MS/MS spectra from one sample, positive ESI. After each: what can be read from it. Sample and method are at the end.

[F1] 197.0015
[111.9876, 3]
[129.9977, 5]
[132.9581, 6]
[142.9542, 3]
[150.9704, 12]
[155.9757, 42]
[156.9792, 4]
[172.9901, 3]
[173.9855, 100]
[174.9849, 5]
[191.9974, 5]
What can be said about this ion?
Likely inorganic or metal-containing ion. (p = 0.80). It comes off at 0.4 min.

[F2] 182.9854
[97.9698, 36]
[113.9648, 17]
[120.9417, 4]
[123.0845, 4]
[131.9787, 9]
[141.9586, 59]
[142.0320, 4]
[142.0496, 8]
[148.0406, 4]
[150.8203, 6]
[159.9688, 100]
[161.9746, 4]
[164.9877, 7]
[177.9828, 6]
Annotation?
Likely inorganic or metal-containing ion. (p = 0.80). It comes off at 0.4 min.

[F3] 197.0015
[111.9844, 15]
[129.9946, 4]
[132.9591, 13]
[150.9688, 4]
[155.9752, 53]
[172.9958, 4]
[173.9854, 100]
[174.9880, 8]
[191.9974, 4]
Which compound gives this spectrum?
Likely inorganic or metal-containing ion. (p = 0.80). It comes off at 0.4 min.

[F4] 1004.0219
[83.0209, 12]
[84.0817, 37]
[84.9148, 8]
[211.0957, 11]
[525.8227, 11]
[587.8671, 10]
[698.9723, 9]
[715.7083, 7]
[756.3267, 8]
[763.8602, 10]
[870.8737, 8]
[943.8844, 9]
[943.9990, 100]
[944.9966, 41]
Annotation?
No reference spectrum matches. No formula scored well. Mass differences fit C2H4O2 to 943.9990. It comes off at 0.6 min.

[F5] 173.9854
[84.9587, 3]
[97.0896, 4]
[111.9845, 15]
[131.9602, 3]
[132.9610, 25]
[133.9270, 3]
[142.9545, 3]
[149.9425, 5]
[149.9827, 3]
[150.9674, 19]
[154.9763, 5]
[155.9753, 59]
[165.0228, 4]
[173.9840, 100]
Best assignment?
Likely inorganic or metal-containing ion. (p = 0.80). It comes off at 0.6 min.

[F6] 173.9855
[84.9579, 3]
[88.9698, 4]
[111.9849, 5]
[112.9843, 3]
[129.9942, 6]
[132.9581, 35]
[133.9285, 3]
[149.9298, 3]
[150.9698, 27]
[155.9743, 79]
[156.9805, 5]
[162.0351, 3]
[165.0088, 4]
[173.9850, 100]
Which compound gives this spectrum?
Likely inorganic or metal-containing ion. (p = 0.80). It comes off at 0.6 min.

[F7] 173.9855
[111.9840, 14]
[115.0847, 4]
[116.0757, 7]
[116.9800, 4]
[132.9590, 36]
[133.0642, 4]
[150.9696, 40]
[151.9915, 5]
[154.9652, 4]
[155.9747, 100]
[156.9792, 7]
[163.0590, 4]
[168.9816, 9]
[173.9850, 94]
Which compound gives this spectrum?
Likely inorganic or metal-containing ion. (p = 0.80). It comes off at 0.6 min.

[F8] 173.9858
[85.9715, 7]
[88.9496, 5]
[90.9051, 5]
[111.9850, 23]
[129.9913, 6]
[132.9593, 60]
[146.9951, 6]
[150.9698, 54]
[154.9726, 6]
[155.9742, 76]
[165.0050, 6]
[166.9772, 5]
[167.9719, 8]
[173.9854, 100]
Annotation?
Likely inorganic or metal-containing ion. (p = 0.80). It comes off at 0.6 min.

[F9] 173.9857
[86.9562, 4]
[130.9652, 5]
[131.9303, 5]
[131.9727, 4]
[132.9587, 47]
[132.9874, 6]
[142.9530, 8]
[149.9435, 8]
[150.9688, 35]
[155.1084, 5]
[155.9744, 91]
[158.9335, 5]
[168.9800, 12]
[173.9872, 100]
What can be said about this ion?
Likely inorganic or metal-containing ion. (p = 0.80). It comes off at 0.7 min.

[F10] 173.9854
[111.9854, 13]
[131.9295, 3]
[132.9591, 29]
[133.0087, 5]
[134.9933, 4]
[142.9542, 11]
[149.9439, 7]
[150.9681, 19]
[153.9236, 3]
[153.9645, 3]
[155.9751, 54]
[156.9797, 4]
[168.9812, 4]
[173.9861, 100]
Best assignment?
Likely inorganic or metal-containing ion. (p = 0.80). It comes off at 0.7 min.

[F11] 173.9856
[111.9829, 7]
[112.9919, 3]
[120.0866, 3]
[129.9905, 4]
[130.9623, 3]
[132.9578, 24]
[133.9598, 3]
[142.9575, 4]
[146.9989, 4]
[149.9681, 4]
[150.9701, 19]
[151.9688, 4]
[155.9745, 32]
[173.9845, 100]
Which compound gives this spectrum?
Likely inorganic or metal-containing ion. (p = 0.80). It comes off at 0.7 min.

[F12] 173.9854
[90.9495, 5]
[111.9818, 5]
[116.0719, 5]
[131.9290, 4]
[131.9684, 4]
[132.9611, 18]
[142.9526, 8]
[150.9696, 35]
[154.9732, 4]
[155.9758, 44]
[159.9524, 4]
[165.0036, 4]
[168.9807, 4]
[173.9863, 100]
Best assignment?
Likely inorganic or metal-containing ion. (p = 0.80). It comes off at 0.7 min.

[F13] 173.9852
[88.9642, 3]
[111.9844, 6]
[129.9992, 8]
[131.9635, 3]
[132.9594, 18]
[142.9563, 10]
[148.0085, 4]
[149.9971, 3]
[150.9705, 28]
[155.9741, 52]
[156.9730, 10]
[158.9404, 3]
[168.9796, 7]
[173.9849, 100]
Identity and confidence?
Likely inorganic or metal-containing ion. (p = 0.80). It comes off at 0.7 min.

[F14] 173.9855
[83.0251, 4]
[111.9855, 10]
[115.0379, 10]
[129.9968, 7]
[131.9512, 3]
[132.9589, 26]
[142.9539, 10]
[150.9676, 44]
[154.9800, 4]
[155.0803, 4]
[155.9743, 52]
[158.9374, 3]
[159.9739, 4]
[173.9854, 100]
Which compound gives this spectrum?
Likely inorganic or metal-containing ion. (p = 0.80). It comes off at 0.7 min.

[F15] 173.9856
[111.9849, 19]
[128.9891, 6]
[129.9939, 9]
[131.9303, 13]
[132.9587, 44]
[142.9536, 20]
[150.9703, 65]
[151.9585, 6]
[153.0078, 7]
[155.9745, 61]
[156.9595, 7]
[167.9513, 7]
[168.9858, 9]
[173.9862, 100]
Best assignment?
Likely inorganic or metal-containing ion. (p = 0.80). It comes off at 0.8 min.

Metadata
MS platform: maXis
Study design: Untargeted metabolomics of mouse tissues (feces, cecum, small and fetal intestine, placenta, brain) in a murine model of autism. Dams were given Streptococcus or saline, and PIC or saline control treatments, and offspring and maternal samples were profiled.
Run type: blank
Dataset: CalTech murine model autism study
